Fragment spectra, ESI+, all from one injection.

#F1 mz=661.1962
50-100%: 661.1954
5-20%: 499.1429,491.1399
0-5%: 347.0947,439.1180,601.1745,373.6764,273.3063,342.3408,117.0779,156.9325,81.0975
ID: Best ion formula, uncertain: C26H38NaO18+. Estimated probability 0.74. Elutes at 189 s.
Peaks:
347.0947 C12H20NaO10+
491.1399 C20H27O14+ (C6H11NaO4 lost)
499.1429 C20H28NaO13+ (C6H10O5 lost)
601.1745 C24H34NaO16+ (C2H4O2 lost)
661.1954 precursor

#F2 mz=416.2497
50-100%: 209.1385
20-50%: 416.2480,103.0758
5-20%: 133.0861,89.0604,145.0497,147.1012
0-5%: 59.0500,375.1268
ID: Best ion formula, uncertain: C17H38NO10+. The call may need more than this one scan. Estimated probability 0.55. Elutes at 187 s.
Peaks:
59.0500 C3H7O+
89.0604 C4H9O2+
103.0758 C5H11O2+
133.0861 C6H13O3+
145.0497 C6H9O4+
147.1012 C7H15O3+
209.1385 C9H21O5+
416.2480 precursor

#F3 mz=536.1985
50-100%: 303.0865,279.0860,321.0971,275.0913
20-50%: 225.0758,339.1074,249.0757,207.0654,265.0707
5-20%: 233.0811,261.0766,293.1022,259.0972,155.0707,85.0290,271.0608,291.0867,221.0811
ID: Likely formula C22H30O14 ([M+NH4]+, ion C22H34NO14+). Estimated probability 0.98. Elutes at 179 s.
Peaks:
85.0290 C4H5O2+
155.0707 C8H11O3+
207.0654 C11H11O4+
221.0811 C12H13O4+
225.0758 C11H13O5+
233.0811 C13H13O4+
249.0757 C13H13O5+
259.0972 C15H15O4+
261.0766 C14H13O5+
265.0707 C13H13O6+
271.0608 C15H11O5+
275.0913 C15H15O5+
279.0860 C14H15O6+
291.0867 C15H15O6+
293.1022 C15H17O6+
339.1074 C16H19O8+ (C6H15NO6 lost)

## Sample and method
Source: Clusia rosea
Acquired on: Orbitrap Fusion
Setting: botanical garden, adult live plants
Material: leaf
Dataset: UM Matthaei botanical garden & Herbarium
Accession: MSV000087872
